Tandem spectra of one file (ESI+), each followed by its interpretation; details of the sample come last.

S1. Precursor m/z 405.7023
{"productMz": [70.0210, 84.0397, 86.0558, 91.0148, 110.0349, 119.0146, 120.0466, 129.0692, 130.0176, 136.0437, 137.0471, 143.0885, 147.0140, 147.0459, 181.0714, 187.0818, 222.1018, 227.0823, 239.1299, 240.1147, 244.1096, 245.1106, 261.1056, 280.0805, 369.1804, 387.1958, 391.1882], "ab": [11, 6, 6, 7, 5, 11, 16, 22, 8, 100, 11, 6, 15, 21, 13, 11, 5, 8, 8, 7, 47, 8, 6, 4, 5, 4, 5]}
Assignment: Low-mass fragments fit 129.0692 C10H9+, 110.0349 C4H4N3O+. No formula scored well. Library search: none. Eluted at 144 s.

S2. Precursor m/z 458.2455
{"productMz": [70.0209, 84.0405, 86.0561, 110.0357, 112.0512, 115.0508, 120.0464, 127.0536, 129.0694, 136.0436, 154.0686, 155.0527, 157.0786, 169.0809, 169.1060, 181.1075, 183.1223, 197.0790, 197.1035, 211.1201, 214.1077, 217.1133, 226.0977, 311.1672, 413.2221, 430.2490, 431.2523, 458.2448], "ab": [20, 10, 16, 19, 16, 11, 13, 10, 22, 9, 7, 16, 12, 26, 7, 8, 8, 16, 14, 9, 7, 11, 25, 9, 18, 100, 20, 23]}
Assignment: Losses from the precursor: CO to 430.2490, CH3NO to 413.2221. Low-mass fragments fit 129.0694 C10H9+, 127.0536 C10H7+. No formula scored well. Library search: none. Eluted at 181 s.

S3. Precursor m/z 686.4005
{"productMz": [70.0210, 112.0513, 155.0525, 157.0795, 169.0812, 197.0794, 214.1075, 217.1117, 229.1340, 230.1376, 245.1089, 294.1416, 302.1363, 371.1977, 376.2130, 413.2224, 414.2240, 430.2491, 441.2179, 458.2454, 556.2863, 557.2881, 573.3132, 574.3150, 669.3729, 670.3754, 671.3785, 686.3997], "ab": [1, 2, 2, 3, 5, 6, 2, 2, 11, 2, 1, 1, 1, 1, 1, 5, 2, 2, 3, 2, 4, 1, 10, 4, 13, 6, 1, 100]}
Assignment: Losses from the precursor: NH3 to 669.3729. No formula scored well. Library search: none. Eluted at 178 s.

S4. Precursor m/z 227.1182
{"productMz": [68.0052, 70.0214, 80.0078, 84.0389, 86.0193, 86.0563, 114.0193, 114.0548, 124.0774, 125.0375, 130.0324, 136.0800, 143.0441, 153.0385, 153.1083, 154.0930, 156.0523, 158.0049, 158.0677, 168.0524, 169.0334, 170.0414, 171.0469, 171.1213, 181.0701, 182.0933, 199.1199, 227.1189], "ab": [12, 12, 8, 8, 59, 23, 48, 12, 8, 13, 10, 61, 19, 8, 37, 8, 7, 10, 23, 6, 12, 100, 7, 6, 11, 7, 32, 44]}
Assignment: No formula scored well. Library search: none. Eluted at 90 s.

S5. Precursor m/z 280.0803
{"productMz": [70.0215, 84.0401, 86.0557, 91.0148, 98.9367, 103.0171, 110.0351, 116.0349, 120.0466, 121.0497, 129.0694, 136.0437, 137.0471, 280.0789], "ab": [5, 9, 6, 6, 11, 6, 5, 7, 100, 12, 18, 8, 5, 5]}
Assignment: Low-mass fragments fit 129.0694 C10H9+, 116.0349 C4H6NO3+. No formula scored well. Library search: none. Eluted at 147 s.

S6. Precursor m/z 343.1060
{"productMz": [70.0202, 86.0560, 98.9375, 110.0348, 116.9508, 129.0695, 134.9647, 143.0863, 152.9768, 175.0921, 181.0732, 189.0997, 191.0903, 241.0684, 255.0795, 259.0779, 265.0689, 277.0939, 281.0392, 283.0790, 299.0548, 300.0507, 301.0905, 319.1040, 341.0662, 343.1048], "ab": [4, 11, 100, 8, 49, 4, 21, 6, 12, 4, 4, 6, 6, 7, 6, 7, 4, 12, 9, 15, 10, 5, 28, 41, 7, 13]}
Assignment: Low-mass fragments fit 143.0863 C11H11+, 110.0348 C4H4N3O+. No formula scored well. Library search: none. Eluted at 111 s.

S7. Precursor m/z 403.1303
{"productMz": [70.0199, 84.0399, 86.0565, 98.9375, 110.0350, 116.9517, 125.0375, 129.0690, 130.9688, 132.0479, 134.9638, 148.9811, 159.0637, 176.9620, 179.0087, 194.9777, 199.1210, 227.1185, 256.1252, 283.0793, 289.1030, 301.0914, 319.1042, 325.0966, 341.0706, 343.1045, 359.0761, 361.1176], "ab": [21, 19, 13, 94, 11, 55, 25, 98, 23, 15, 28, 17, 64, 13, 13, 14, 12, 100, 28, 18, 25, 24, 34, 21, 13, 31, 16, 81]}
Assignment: Losses from the precursor: C2H2O to 361.1176. No formula scored well. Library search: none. Eluted at 104 s.

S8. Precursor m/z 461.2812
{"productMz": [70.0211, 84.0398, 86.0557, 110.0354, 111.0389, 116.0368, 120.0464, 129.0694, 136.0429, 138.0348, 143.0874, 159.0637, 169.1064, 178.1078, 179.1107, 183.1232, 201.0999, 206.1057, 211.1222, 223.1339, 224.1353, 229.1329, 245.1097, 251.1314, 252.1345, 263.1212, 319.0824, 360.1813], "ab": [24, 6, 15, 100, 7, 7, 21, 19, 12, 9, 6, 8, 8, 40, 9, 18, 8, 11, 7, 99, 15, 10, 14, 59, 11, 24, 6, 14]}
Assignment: Low-mass fragments fit 129.0694 C10H9+. No formula scored well. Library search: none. Eluted at 173 s.

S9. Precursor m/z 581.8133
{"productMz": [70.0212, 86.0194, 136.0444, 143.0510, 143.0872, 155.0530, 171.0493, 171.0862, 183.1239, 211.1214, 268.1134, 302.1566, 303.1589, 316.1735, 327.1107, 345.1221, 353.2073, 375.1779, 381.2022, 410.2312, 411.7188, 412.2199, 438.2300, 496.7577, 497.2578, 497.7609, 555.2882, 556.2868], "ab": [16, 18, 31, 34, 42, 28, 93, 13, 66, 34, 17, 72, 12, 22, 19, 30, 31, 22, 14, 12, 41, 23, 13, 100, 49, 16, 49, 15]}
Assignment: No formula scored well. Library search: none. Eluted at 156 s.

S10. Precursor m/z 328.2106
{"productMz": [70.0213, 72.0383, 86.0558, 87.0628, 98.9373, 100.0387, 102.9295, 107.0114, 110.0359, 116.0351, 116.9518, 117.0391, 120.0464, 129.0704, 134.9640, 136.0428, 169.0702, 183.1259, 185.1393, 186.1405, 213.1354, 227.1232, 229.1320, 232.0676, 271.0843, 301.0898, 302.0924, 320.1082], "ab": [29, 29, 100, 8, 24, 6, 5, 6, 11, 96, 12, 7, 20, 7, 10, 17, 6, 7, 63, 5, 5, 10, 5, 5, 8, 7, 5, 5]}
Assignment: Low-mass fragments fit 129.0704 C10H9+, 100.0387 C4H6NO2+. No formula scored well. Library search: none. Eluted at 113 s.

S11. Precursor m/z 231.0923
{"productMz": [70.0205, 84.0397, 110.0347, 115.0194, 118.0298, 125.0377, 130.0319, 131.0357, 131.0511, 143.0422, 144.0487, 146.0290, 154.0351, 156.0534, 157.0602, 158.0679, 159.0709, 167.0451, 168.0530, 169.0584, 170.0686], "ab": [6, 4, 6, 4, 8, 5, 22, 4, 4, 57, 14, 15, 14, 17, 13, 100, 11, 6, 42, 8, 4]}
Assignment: Low-mass fragments fit 110.0347 C4H4N3O+. No formula scored well. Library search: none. Eluted at 84 s.

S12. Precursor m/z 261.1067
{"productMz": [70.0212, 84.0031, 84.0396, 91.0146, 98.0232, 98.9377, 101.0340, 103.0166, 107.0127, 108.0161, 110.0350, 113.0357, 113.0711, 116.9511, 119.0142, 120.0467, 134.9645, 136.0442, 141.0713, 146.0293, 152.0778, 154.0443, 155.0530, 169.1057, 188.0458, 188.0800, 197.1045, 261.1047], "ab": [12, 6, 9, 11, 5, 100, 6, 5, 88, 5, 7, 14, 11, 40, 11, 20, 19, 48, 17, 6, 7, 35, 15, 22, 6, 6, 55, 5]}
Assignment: Low-mass fragments fit 113.0711 C5H9N2O+, 101.0340 C3H5N2O2+, 98.0232 C4H4NO2+. No formula scored well. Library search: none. Eluted at 72 s.

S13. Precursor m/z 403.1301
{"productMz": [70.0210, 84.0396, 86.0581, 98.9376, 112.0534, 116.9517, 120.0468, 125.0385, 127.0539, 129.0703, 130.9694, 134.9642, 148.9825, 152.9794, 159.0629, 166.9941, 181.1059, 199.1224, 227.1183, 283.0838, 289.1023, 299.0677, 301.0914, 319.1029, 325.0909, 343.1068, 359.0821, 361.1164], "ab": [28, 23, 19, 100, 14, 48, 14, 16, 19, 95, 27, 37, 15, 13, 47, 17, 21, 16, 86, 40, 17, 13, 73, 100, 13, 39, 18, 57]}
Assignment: Losses from the precursor: C2H4O2 to 343.1068. Low-mass fragments fit 129.0703 C10H9+, 127.0539 C10H7+. No formula scored well. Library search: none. Eluted at 112 s.

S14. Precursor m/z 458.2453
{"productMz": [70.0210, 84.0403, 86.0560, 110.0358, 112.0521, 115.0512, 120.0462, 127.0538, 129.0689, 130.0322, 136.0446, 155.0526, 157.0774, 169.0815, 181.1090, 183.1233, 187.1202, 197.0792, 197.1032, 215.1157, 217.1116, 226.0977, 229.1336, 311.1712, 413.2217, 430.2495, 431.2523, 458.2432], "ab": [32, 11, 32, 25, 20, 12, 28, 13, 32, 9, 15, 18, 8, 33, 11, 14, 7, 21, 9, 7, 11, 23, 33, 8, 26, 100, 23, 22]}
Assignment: Losses from the precursor: CO to 430.2495, CH3NO to 413.2217. Low-mass fragments fit 127.0538 C10H7+. No formula scored well. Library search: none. Eluted at 183 s.

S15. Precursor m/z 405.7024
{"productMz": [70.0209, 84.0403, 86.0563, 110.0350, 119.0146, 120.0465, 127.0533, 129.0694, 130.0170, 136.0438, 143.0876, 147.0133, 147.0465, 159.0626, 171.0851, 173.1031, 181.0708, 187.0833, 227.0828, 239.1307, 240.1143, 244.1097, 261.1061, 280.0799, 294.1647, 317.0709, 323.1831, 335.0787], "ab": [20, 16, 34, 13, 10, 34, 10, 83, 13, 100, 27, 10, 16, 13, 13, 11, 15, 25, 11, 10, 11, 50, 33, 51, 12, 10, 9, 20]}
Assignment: Low-mass fragments fit 173.1031 C6H13N4O2+, 129.0694 C10H9+. No formula scored well. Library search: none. Eluted at 145 s.

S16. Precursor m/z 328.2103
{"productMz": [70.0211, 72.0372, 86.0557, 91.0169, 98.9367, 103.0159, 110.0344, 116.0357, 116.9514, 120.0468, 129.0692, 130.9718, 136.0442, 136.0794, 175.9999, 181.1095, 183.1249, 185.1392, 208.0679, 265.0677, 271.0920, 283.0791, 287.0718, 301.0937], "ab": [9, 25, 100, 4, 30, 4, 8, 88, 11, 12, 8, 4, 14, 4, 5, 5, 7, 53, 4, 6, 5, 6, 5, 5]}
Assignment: Low-mass fragments fit 129.0692 C10H9+, 110.0344 C4H4N3O+. No formula scored well. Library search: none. Eluted at 117 s.

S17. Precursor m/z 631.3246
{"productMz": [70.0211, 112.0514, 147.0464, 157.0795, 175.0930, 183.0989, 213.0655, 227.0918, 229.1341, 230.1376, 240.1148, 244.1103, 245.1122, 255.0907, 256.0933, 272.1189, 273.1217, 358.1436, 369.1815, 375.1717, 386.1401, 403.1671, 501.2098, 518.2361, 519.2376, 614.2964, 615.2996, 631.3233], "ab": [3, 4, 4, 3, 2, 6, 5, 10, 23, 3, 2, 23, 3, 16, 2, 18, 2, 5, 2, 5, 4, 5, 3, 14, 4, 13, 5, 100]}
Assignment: Losses from the precursor: NH3 to 614.2964. No formula scored well. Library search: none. Eluted at 152 s.

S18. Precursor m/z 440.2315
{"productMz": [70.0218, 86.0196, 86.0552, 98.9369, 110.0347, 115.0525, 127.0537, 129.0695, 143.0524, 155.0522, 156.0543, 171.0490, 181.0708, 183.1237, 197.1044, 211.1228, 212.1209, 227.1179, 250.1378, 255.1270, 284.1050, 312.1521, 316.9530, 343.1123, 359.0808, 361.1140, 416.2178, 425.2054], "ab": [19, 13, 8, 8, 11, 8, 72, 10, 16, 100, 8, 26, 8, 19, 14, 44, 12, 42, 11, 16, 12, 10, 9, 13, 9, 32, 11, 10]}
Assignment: Low-mass fragments fit 129.0695 C10H9+, 127.0537 C10H7+, 110.0347 C4H4N3O+. No formula scored well. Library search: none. Eluted at 99 s.

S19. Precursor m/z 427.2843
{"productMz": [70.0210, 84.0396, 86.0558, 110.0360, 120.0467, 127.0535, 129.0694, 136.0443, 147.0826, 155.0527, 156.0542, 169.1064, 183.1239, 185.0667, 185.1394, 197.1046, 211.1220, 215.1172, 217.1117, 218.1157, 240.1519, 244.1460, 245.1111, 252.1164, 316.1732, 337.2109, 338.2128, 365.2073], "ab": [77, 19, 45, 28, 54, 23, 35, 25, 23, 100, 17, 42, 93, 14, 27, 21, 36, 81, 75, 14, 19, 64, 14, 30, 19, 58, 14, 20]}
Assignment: Low-mass fragments fit 129.0694 C10H9+, 127.0535 C10H7+. No formula scored well. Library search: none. Eluted at 168 s.

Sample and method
Species: Paenibacillus
Acquired on: impact HD
Preparation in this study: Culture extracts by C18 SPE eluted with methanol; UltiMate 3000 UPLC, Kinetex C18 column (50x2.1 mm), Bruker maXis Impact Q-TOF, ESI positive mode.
Medium: BHI
Time: 96 h
Material: bacterial culture extract
Dataset: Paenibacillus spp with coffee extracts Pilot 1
Tags: Paenibacillus, Coffee
